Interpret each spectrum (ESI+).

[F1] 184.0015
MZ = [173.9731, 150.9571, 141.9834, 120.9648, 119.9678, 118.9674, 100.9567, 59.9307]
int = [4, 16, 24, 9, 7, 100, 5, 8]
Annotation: Reads as inorganic or metal-containing ion. RT = 7.3 min

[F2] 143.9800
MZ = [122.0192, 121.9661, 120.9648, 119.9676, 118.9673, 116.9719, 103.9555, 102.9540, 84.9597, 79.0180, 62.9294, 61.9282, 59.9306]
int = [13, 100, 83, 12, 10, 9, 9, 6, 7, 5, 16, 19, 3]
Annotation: Reads as inorganic or metal-containing ion. RT = 7.1 min

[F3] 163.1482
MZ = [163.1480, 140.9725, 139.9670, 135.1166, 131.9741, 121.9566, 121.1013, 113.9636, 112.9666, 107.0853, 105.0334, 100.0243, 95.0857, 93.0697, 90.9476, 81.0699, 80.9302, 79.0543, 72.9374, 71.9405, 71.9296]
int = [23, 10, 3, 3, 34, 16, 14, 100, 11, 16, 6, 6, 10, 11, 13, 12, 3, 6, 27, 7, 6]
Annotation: The ion is C12H19+. This scan alone may not settle the call. Some main peaks are unassigned, so the spectrum may be mixed. RT = 7.1 min

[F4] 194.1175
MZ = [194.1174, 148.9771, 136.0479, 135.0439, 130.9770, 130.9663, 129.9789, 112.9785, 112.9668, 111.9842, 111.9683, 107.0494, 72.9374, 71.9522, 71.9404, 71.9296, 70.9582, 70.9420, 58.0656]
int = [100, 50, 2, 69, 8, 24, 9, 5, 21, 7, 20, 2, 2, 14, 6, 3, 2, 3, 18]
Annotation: [M]+ of C11H16NO2; best candidate, uncertain: (4-carboxyphenyl)methyl-trimethylazanium, C[N+](C)(C)Cc1ccc(C(=O)O)cc1. RT = 7.2 min

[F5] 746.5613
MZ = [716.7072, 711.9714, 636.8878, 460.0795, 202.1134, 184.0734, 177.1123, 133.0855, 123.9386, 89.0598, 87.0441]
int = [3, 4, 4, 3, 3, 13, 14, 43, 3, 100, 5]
assignment = ["", "", "", "", "", "C9H12O4+•", "C8H17O4+", "C6H13O3+", "", "C4H9O2+", "C4H7O2+"]
Annotation: Likely formula C37H76O13 ([M+NH4]+, ion C37H80NO13+). Class: Organooxygen compounds. RT = 7.2 min.
Possible structures for C37H76O13 [M+NH4]+ (probability): 0.46 CCCCCCCCCCCCCOCCOCCOCCOCCOCCOCCOCCOCCOCCOCCOCCOCCO; 0.04 CC(C)CCCCCCCCCCOCCOCCOCCOCCOCCOCCOCCOCCOCCOCCOCCOCCO; 0.50 other

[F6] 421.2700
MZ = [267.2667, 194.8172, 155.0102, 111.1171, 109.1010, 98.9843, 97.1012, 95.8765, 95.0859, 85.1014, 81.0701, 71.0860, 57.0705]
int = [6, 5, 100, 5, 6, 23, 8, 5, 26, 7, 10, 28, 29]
assignment = ["", "", "C3H8O5P+", "C8H15+", "C8H13+", "H4O4P+", "C7H13+", "", "C7H11+", "C6H13+", "C6H9+", "C5H11+", "C4H9+"]
Annotation: Tentative composition C21H42O6P+. RT = 7.3 min.
Possible structures for C21H41O6P [M+H]+ (probability): 0.41 CPA(18:0/0:0), CCCCCCCCCCCCCCCCCC(=O)OCC1COP(=O)(O)O1; 0.59 other

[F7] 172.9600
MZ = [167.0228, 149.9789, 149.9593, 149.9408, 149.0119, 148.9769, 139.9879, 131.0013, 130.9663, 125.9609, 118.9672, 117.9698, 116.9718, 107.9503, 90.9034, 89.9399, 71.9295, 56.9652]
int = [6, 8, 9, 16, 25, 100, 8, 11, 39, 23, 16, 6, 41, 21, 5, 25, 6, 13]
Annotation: Reads as inorganic or metal-containing ion. RT = 7.1 min

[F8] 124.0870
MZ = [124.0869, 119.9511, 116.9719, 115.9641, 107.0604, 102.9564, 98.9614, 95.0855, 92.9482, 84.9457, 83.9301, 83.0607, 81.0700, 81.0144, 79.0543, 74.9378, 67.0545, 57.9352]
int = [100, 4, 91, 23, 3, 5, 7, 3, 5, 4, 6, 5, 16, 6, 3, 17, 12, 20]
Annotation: Reads as inorganic or metal-containing ion. RT = 7.3 min

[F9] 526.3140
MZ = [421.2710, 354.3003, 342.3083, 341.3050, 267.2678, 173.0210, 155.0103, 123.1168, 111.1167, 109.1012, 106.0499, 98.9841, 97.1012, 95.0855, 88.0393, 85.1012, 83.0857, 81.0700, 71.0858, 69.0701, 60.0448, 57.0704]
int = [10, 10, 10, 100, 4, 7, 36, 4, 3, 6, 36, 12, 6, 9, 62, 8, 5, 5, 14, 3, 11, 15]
assignment = ["C21H42O6P+", "C21H40NO3+", "", "C21H41O3+", "", "C3H10O6P+", "C3H8O5P+", "", "", "C8H13+", "C3H8NO3+", "H4O4P+", "C7H13+", "C7H11+", "C3H6NO2+", "C6H13+", "C6H11+", "C6H9+", "C5H11+", "", "C2H6NO+", "C4H9+"]
Annotation: A weak lead: LPS 18:0, C24H48NO9P, [M+H]+. RT = 7.3 min

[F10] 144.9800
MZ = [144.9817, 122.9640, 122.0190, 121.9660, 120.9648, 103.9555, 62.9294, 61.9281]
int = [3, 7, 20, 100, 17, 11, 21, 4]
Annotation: Reads as inorganic or metal-containing ion. RT = 7.1 min

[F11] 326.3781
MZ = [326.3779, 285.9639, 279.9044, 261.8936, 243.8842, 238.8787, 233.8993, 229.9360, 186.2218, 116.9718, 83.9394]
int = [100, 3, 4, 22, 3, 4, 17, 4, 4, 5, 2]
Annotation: Tentative composition C22H48N+. RT = 7.3 min

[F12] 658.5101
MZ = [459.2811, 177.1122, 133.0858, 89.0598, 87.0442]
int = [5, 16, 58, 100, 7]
assignment = ["C20H43O11+", "C8H17O4+", "C6H13O3+", "C4H9O2+", "C4H7O2+"]
Annotation: Likely formula C33H68O11 ([M+NH4]+, ion C33H72NO11+). Class: Organooxygen compounds. RT = 7.3 min.
Possible structures for C33H68O11 [M+NH4]+ (probability): 0.23 C13-Alcohol-10-ethoxylate, CCCCCCCCCCCCCOCCOCCOCCOCCOCCOCCOCCOCCOCCOCCO; 0.20 CCCCCCCCCCCC(C)OCCOCCOCCOCCOCCOCCOCCOCCOCCOCCO; 0.05 CC(C)CCCCCCCCCCOCCOCCOCCOCCOCCOCCOCCOCCOCCOCCO; 0.52 other

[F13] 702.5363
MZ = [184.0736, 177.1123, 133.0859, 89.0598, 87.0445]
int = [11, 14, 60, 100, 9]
assignment = ["C9H12O4+•", "C8H17O4+", "C6H13O3+", "C4H9O2+", "C4H7O2+"]
Annotation: Likely formula C35H72O12 ([M+NH4]+, ion C35H76NO12+). Class: Organooxygen compounds. RT = 7.3 min.
Possible structures for C35H72O12 [M+NH4]+ (probability): 0.46 CCCCCCCCCCCCCOCCOCCOCCOCCOCCOCCOCCOCCOCCOCCOCCO; 0.04 CC(C)CCCCCCCCCCOCCOCCOCCOCCOCCOCCOCCOCCOCCOCCOCCO; 0.50 other

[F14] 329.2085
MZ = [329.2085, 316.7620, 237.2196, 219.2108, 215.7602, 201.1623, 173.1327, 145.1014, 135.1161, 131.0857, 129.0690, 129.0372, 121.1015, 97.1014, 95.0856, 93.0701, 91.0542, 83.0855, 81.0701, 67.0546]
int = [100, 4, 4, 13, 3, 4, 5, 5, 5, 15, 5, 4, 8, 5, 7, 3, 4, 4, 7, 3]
assignment = ["C19H30NaO3+ (precursor)", "", "", "C16H27+", "", "", "C13H17+", "C11H13+", "C10H15+", "C10H11+", "C10H9+", "", "C9H13+", "C7H13+", "C7H11+", "C7H9+", "C7H7+", "C6H11+", "C6H9+", "C5H7+"]
Annotation: Tentative composition C19H30NaO3+. This scan alone may not settle the call. RT = 7.1 min.
Possible structures for C19H30O3 [M+Na]+ (probability): 0.33 Oxandrolone, CC12COC(=O)CC1CCC1C2CCC2(C)C1CCC2(C)O; 0.67 other

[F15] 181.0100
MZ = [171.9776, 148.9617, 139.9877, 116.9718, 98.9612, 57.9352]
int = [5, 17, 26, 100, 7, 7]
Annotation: Reads as inorganic or metal-containing ion. RT = 7.1 min

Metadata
Sample origin: Mus musculus
Acquired on: Q Exactive
Study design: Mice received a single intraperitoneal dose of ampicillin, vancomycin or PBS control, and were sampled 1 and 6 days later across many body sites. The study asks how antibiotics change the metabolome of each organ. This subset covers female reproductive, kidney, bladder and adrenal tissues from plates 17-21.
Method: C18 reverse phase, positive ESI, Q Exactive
Extract: methanol-water (1:1)
Sex: female
Material: uterine cervix
Data set: ABX 3D Mouse Plates 17-21
